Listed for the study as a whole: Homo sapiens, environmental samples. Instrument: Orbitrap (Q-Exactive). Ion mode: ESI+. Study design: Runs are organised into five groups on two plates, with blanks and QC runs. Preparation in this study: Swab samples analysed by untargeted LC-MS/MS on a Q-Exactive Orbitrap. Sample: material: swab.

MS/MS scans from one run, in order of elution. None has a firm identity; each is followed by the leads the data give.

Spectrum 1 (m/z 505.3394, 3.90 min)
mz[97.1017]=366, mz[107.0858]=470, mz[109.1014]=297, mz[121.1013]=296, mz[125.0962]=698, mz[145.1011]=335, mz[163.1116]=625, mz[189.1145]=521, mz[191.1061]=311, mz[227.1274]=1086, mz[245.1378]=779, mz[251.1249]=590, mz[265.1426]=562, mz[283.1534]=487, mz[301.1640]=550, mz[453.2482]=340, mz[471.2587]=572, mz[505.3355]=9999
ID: Small ions: 145.1011 C11H13+, 125.0962 C8H13O+, 121.1013 C9H13+, 109.1014 C8H13+, 107.0858 C8H11+, 97.1017 C7H13+. No confident formula. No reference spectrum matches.

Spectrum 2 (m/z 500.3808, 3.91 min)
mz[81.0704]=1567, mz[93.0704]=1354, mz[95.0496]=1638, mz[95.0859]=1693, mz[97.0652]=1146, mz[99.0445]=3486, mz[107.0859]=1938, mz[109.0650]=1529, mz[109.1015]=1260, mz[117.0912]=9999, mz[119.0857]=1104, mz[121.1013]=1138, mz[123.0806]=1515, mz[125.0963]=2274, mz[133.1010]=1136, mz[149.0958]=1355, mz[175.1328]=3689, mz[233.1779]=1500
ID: Tentatively PPG (8), CC(O)COC(C)COC(C)COC(C)COC(C)COC(C)COC(C)COC(C)CO or a related isomer (C24H50O9, [M+NH4]+).
Structure candidates for C24H50O9 [M+NH4]+, most likely first: 22% PPG (8), CC(O)COC(C)COC(C)COC(C)COC(C)COC(C)COC(C)COC(C)CO | 4% CC(O)COC(C)COC(C)COC(C)COCC(C)OCC(C)OCC(C)OCC(C)O | 3% OCCCOCCCOCCCOCCCOCCCOCCCOCCCOCCCO | 71% something else
Fragment ions: 81.0704 = C6H9+ | 93.0704 = C7H9+ | 95.0496 = C6H7O+ | 95.0859 = C7H11+ | 97.0652 = C6H9O+ | 99.0445 = C5H7O2+ | 107.0859 = C8H11+ | 109.0650 = C7H9O+ | 109.1015 = C8H13+ | 117.0912 = C6H13O2+ | 119.0857 = C9H11+ | 121.1013 = C9H13+ | 125.0963 = C8H13O+ | 133.1010 = C10H13+ | 149.0958 = C10H13O+ | 175.1328 = C9H19O3+ | 233.1779 = C15H23NO+•

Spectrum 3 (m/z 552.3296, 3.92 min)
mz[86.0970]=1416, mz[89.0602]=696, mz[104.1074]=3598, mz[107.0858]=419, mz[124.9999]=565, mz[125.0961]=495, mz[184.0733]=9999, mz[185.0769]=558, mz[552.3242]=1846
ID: A weak lead: PC 18:1;O, C26H50NO9P, [M+H]+.
Fragment ions: 86.0970 = C5H12N+ | 89.0602 = C4H9O2+ | 104.1074 = C5H14NO+ | 107.0858 = C8H11+ | 124.9999 = C2H6O4P+ | 125.0961 = C8H13O+ | 184.0733 = C5H15NO4P+ | 552.3242 = precursor

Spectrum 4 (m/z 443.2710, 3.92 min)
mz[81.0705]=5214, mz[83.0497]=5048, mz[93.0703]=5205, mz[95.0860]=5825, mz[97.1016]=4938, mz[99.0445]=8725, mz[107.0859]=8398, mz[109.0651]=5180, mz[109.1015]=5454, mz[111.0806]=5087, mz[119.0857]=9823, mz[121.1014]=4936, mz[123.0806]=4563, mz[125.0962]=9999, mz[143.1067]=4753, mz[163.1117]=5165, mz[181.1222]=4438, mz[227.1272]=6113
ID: Small ions: 125.0962 C8H13O+, 121.1014 C9H13+, 119.0857 C9H11+, 111.0806 C7H11O+, 109.1015 C8H13+, 109.0651 C7H9O+, 107.0859 C8H11+, 99.0445 C5H7O2+, 97.1016 C7H13+, 95.0860 C7H11+, 93.0703 C7H9+, 83.0497 C5H7O+, 81.0705 C6H9+. No confident formula. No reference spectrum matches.

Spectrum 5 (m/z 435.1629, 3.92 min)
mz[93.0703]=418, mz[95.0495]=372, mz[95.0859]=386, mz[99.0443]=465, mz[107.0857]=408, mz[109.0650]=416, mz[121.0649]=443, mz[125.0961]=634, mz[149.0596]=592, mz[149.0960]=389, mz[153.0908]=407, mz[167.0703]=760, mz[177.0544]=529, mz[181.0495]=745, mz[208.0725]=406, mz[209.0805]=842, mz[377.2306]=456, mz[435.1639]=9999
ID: Tentative composition C22H27O9+. This ion alone may not settle the call.
Fragment ions: 93.0703 = C7H9+ | 95.0495 = C6H7O+ | 95.0859 = C7H11+ | 99.0443 = C5H7O2+ | 107.0857 = C8H11+ | 109.0650 = C7H9O+ | 121.0649 = C8H9O+ | 125.0961 = C8H13O+ | 149.0596 = C9H9O2+ | 149.0960 = C10H13O+ | 153.0908 = C9H13O2+ | 167.0703 = C9H11O3+ | 177.0544 = C10H9O3+ | 181.0495 = C9H9O4+ | 208.0725 = C11H12O4+• | 209.0805 = C11H13O4+ | 435.1639 = precursor

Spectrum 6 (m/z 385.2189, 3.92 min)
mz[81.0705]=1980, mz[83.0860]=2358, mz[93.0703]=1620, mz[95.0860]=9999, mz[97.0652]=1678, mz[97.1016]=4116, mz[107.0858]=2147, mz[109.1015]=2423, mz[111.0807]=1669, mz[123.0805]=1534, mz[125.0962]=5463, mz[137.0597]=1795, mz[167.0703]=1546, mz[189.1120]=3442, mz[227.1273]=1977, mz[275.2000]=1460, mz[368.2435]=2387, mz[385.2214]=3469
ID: Tentative composition C18H34NaO7+. This ion alone may not settle the call.
Fragment ions: 81.0705 = C6H9+ | 83.0860 = C6H11+ | 93.0703 = C7H9+ | 95.0860 = C7H11+ | 97.0652 = C6H9O+ | 97.1016 = C7H13+ | 107.0858 = C8H11+ | 109.1015 = C8H13+ | 111.0807 = C7H11O+ | 125.0962 = C8H13O+ | 137.0597 = C8H9O2+ | 167.0703 = C9H11O3+ | 189.1120 = C9H17O4+ | 227.1273 = C12H19O4+ | 385.2214 = precursor

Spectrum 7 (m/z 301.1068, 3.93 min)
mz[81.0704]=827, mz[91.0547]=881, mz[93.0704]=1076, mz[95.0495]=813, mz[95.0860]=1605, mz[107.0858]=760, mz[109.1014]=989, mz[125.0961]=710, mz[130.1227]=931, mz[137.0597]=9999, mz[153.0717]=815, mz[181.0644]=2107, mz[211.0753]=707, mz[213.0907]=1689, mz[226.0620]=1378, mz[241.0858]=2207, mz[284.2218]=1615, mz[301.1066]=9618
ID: Tentative composition C17H17O5+.
Structure candidates for C17H16O5 [M+H]+, most likely first: 8% 2,3-bis(4-hydroxy-3-methoxyphenyl)prop-2-enal, COc1cc(C=C(C=O)c2ccc(O)c(OC)c2)ccc1O | 4% COc1cc(C=Cc2cc(C=O)c(O)c(OC)c2)ccc1O | 88% something else
Fragment ions: 81.0704 = C6H9+ | 91.0547 = C7H7+ | 93.0704 = C7H9+ | 95.0495 = C6H7O+ | 95.0860 = C7H11+ | 107.0858 = C8H11+ | 137.0597 = C8H9O2+ | 181.0644 = C13H9O+ | 211.0753 = C14H11O2+ (loss of C3H6O3) | 213.0907 = C14H13O2+ (loss of C3H4O3) | 226.0620 = C14H10O3+• | 241.0858 = C15H13O3+ (loss of C2H4O2) | 301.1066 = precursor

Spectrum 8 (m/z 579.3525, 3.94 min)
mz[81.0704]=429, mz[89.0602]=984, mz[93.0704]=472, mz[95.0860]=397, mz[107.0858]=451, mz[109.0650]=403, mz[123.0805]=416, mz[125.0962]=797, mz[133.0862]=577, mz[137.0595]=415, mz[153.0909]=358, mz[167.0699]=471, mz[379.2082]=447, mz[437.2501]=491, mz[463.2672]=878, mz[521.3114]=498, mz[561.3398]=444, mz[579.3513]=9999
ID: Tentative composition C32H51O9+. This scan alone may not settle the call.
Fragment ions: 81.0704 = C6H9+ | 93.0704 = C7H9+ | 95.0860 = C7H11+ | 107.0858 = C8H11+ | 109.0650 = C7H9O+ | 125.0962 = C8H13O+ | 137.0595 = C8H9O2+ | 153.0909 = C9H13O2+ | 167.0699 = C9H11O3+ | 463.2672 = C26H39O7+ | 521.3114 = C29H45O8+ (loss of C3H6O) | 561.3398 = C32H49O8+ (loss of H2O) | 579.3513 = precursor

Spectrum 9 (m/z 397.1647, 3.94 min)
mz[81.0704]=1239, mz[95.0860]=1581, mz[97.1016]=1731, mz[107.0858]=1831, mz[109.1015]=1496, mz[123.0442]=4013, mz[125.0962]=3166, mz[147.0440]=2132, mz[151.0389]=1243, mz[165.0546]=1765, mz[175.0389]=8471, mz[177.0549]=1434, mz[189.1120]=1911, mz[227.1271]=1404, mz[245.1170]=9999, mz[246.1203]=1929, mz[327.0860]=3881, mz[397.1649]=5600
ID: Tentative composition C23H25O6+.
Fragment ions: 81.0704 = C6H9+ | 95.0860 = C7H11+ | 97.1016 = C7H13+ | 107.0858 = C8H11+ | 109.1015 = C8H13+ | 123.0442 = C7H7O2+ | 125.0962 = C8H13O+ | 147.0440 = C9H7O2+ | 151.0389 = C8H7O3+ | 165.0546 = C9H9O3+ | 175.0389 = C10H7O3+ | 177.0549 = C10H9O3+ | 189.1120 = C9H17O4+ | 227.1271 = C12H19O4+ | 245.1170 = C15H17O3+ | 327.0860 = C18H15O6+ (loss of C5H10) | 397.1649 = precursor

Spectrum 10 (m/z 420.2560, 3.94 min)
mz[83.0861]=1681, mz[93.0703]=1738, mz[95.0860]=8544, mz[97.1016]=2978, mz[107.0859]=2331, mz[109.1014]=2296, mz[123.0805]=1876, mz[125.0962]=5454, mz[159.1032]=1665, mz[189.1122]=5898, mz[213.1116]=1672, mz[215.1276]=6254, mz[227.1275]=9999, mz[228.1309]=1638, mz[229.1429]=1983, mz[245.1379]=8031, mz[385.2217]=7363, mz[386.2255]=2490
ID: Tentative composition C20H38NO8+.
Fragment ions: 83.0861 = C6H11+ | 93.0703 = C7H9+ | 95.0860 = C7H11+ | 97.1016 = C7H13+ | 107.0859 = C8H11+ | 109.1014 = C8H13+ | 125.0962 = C8H13O+ | 189.1122 = C9H17O4+ | 213.1116 = C11H17O4+ | 215.1276 = C11H19O4+ | 227.1275 = C12H19O4+ | 229.1429 = C12H21O4+ | 245.1379 = C12H21O5+ | 385.2217 = C20H33O7+ (loss of H2O + NH3)

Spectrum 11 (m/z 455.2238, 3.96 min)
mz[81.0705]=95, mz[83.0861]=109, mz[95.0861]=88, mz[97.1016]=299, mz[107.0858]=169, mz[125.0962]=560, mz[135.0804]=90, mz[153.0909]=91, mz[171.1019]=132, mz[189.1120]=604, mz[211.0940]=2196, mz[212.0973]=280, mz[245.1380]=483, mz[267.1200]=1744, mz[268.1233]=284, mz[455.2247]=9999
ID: Tentative composition C21H36NaO9+.
Fragment ions: 81.0705 = C6H9+ | 83.0861 = C6H11+ | 95.0861 = C7H11+ | 97.1016 = C7H13+ | 107.0858 = C8H11+ | 125.0962 = C8H13O+ | 135.0804 = C9H11O+ | 153.0909 = C9H13O2+ | 171.1019 = C9H15O3+ | 189.1120 = C9H17O4+ | 211.0940 = C9H16NaO4+ | 245.1380 = C12H21O5+ | 267.1200 = C12H20NaO5+ | 455.2247 = precursor

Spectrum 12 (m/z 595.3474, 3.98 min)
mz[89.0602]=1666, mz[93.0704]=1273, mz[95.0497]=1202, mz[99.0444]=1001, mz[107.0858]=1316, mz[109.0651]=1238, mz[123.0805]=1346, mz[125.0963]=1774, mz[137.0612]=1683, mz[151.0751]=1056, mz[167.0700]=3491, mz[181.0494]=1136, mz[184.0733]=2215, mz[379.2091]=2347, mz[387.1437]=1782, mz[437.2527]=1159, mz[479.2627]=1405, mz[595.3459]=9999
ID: Small ions: 125.0963 C8H13O+, 109.0651 C7H9O+, 107.0858 C8H11+, 99.0444 C5H7O2+, 95.0497 C6H7O+, 93.0704 C7H9+, 89.0602 C4H9O2+. No confident formula. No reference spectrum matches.

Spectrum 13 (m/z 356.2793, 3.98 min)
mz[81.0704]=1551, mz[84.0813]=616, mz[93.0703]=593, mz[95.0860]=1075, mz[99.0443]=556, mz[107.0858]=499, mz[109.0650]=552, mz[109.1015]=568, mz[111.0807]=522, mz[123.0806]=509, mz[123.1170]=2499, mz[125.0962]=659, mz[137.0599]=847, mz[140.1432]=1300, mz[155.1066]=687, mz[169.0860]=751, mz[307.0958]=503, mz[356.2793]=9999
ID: Tentative composition C20H38NO4+. This scan alone may not settle the call.
Fragment ions: 81.0704 = C6H9+ | 93.0703 = C7H9+ | 95.0860 = C7H11+ | 99.0443 = C5H7O2+ | 107.0858 = C8H11+ | 109.0650 = C7H9O+ | 109.1015 = C8H13+ | 111.0807 = C7H11O+ | 123.1170 = C9H15+ | 125.0962 = C8H13O+ | 137.0599 = C8H9O2+ | 155.1066 = C9H15O2+ | 169.0860 = C9H13O3+ | 356.2793 = precursor

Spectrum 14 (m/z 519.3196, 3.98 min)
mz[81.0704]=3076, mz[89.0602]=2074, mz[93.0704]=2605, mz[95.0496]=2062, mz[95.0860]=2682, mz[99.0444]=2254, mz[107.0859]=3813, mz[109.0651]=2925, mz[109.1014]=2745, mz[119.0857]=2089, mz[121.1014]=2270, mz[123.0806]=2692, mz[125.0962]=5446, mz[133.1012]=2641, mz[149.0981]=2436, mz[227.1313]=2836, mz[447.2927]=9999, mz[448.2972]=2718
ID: Small ions: 133.1012 C10H13+, 121.1014 C9H13+, 119.0857 C9H11+, 109.1014 C8H13+, 109.0651 C7H9O+, 107.0859 C8H11+, 99.0444 C5H7O2+, 95.0860 C7H11+, 95.0496 C6H7O+, 93.0704 C7H9+, 89.0602 C4H9O2+, 81.0704 C6H9+. No confident formula. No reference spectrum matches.

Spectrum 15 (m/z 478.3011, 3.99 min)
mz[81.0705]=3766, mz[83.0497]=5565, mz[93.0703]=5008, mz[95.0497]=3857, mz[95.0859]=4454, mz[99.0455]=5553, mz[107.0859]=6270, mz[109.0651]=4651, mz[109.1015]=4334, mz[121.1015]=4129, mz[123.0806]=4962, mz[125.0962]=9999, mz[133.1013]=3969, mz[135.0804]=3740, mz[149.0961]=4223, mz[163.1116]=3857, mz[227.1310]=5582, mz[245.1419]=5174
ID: Tentative composition C23H44NO9+.
Fragment ions: 81.0705 = C6H9+ | 83.0497 = C5H7O+ | 93.0703 = C7H9+ | 95.0497 = C6H7O+ | 95.0859 = C7H11+ | 107.0859 = C8H11+ | 109.0651 = C7H9O+ | 109.1015 = C8H13+ | 121.1015 = C9H13+ | 125.0962 = C8H13O+ | 133.1013 = C10H13+ | 135.0804 = C9H11O+ | 149.0961 = C10H13O+ | 163.1116 = C11H15O+ | 227.1310 = C15H17NO+• | 245.1419 = C15H19NO2+•

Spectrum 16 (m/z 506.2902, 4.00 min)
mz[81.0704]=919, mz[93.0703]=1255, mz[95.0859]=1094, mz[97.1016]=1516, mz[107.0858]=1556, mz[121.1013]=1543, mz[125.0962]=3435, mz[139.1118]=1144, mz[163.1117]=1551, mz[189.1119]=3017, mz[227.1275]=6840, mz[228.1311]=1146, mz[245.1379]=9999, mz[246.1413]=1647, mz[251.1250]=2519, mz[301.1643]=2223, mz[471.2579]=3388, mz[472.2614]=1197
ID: Small ions: 121.1013 C9H13+, 107.0858 C8H11+, 97.1016 C7H13+, 95.0859 C7H11+, 93.0703 C7H9+, 81.0704 C6H9+. No confident formula. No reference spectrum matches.

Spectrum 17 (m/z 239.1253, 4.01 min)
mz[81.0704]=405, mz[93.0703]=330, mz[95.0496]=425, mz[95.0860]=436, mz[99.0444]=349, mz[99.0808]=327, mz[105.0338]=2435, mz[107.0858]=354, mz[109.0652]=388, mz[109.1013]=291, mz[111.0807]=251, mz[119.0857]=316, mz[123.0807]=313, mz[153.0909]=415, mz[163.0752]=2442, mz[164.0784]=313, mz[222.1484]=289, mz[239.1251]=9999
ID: C11H20NaO4+; most likely C11H20O4 as [M+Na]+. No structure assigned. This ion alone may not settle the call.
Fragment ions: 81.0704 = C6H9+ | 93.0703 = C7H9+ | 95.0496 = C6H7O+ | 95.0860 = C7H11+ | 99.0444 = C5H7O2+ | 99.0808 = C6H11O+ | 105.0338 = C7H5O+ | 107.0858 = C8H11+ | 109.0652 = C7H9O+ | 109.1013 = C8H13+ | 111.0807 = C7H11O+ | 119.0857 = C9H11+ | 153.0909 = C9H13O2+ (loss of C2H7NaO2) | 239.1251 = precursor

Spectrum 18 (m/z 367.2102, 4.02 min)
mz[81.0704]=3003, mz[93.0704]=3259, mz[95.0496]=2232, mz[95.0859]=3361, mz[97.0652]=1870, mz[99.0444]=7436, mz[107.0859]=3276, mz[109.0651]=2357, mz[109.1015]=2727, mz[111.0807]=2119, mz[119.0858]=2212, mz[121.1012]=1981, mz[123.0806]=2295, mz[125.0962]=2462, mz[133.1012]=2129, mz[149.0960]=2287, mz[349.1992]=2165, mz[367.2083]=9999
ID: Losses from the precursor: H2O to 349.1992. Ranked ion formulas (unconfirmed): C20H31O6+, score 0.88. Under C20H31O6+: main product ions: 349.1992 C20H29O5+, 149.0960 C10H13O+, 133.1012 C10H13+, 125.0962 C8H13O+, 121.1012 C9H13+, 119.0858 C9H11+, 111.0807 C7H11O+, 109.1015 C8H13+, 109.0651 C7H9O+, 107.0859 C8H11+, 99.0444 C5H7O2+, 97.0652 C6H9O+, 95.0859 C7H11+, 95.0496 C6H7O+, 93.0704 C7H9+, 81.0704 C6H9+. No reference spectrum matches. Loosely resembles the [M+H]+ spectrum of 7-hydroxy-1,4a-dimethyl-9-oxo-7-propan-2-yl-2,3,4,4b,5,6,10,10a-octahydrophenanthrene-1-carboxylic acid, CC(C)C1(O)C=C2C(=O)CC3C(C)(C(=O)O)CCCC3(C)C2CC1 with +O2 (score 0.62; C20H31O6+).

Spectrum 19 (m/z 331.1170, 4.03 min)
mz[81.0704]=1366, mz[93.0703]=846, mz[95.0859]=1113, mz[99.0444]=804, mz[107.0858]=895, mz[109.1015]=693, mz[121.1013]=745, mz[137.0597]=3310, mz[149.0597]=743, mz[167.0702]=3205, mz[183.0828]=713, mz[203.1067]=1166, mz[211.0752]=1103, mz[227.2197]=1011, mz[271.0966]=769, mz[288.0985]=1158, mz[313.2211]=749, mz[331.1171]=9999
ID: C18H19O6+; most likely C18H18O6 as [M+H]+. No structure assigned.
Fragment ions: 81.0704 = C6H9+ | 93.0703 = C7H9+ | 95.0859 = C7H11+ | 99.0444 = C5H7O2+ | 107.0858 = C8H11+ | 109.1015 = C8H13+ | 121.1013 = C9H13+ | 137.0597 = C8H9O2+ | 149.0597 = C9H9O2+ | 167.0702 = C9H11O3+ | 203.1067 = C13H15O2+ | 211.0752 = C14H11O2+ | 271.0966 = C16H15O4+ (loss of C2H4O2) | 288.0985 = C16H16O5+• | 331.1171 = precursor

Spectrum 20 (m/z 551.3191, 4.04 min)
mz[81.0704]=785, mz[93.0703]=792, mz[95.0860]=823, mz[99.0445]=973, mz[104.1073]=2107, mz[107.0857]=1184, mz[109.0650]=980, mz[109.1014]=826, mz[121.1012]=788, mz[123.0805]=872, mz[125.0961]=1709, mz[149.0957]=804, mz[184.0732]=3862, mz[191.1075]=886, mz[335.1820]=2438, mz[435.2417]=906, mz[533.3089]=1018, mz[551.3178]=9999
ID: Losses from the precursor: H2O to 533.3089. Small ions: 121.1012 C9H13+, 109.1014 C8H13+, 109.0650 C7H9O+, 107.0857 C8H11+, 104.1073 C5H14NO+, 99.0445 C5H7O2+, 95.0860 C7H11+, 93.0703 C7H9+, 81.0704 C6H9+. No confident formula. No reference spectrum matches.

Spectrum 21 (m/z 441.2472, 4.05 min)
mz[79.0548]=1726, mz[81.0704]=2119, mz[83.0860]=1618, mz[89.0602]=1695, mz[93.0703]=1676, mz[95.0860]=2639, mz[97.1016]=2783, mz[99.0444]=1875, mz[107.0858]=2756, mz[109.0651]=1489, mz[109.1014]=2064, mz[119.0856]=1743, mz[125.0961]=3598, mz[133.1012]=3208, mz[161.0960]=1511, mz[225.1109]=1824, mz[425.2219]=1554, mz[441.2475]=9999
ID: Tentative composition C23H37O8+. This ion alone may not settle the call.
Fragment ions: 79.0548 = C6H7+ | 81.0704 = C6H9+ | 83.0860 = C6H11+ | 89.0602 = C4H9O2+ | 93.0703 = C7H9+ | 95.0860 = C7H11+ | 97.1016 = C7H13+ | 99.0444 = C5H7O2+ | 107.0858 = C8H11+ | 109.0651 = C7H9O+ | 109.1014 = C8H13+ | 119.0856 = C9H11+ | 125.0961 = C8H13O+ | 133.1012 = C10H13+ | 161.0960 = C11H13O+ | 441.2475 = precursor

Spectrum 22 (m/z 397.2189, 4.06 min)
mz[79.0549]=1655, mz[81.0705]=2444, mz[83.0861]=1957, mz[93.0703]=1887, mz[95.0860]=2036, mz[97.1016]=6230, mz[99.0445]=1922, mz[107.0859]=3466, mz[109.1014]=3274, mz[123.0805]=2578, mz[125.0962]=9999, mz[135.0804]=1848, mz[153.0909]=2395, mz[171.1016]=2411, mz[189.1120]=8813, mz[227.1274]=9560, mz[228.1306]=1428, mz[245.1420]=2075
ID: Small ions: 109.1014 C8H13+, 107.0859 C8H11+, 99.0445 C5H7O2+, 97.1016 C7H13+, 95.0860 C7H11+, 93.0703 C7H9+, 83.0861 C6H11+, 81.0705 C6H9+, 79.0549 C6H7+. Ranked ion formulas (unconfirmed): C19H34NaO7+, score 0.18. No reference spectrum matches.

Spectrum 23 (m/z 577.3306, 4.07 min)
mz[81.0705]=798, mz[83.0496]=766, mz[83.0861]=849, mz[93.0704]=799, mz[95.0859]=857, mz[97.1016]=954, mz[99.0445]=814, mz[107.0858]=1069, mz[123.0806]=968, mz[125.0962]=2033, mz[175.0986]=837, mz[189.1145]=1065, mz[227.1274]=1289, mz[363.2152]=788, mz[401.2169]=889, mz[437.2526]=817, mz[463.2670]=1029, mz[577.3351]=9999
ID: Small ions: 125.0962 C8H13O+, 107.0858 C8H11+, 99.0445 C5H7O2+, 97.1016 C7H13+, 95.0859 C7H11+, 93.0704 C7H9+, 83.0861 C6H11+, 83.0496 C5H7O+, 81.0705 C6H9+. Ranked ion formulas (unconfirmed): C31H49N2O6S+, score 0.18. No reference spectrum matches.

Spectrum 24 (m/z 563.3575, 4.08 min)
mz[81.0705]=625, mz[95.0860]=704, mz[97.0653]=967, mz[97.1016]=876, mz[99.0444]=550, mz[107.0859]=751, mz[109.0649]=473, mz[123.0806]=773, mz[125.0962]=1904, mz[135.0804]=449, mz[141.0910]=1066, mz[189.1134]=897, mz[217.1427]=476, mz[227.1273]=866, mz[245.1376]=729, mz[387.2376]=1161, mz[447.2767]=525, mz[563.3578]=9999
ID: Tentative composition C30H52NaO8+. This ion alone may not settle the call.
Fragment ions: 81.0705 = C6H9+ | 95.0860 = C7H11+ | 97.0653 = C6H9O+ | 97.1016 = C7H13+ | 99.0444 = C5H7O2+ | 107.0859 = C8H11+ | 109.0649 = C7H9O+ | 125.0962 = C8H13O+ | 135.0804 = C9H11O+ | 141.0910 = C8H13O2+ | 217.1427 = C11H21O4+ | 227.1273 = C12H19O4+ | 245.1376 = C12H21O5+ | 563.3578 = precursor

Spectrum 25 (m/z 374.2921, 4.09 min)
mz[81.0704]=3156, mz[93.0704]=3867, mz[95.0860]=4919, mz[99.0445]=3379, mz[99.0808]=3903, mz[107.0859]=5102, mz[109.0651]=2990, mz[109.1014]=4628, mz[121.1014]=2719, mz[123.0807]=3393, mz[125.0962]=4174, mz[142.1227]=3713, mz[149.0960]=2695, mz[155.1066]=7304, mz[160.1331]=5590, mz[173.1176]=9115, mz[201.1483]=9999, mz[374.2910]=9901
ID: Tentative composition C20H40NO5+.
Fragment ions: 81.0704 = C6H9+ | 93.0704 = C7H9+ | 95.0860 = C7H11+ | 99.0445 = C5H7O2+ | 99.0808 = C6H11O+ | 107.0859 = C8H11+ | 109.0651 = C7H9O+ | 109.1014 = C8H13+ | 121.1014 = C9H13+ | 125.0962 = C8H13O+ | 142.1227 = C8H16NO+ | 149.0960 = C10H13O+ | 155.1066 = C9H15O2+ | 160.1331 = C8H18NO2+ | 173.1176 = C9H17O3+ | 201.1483 = C11H21O3+ | 374.2910 = precursor
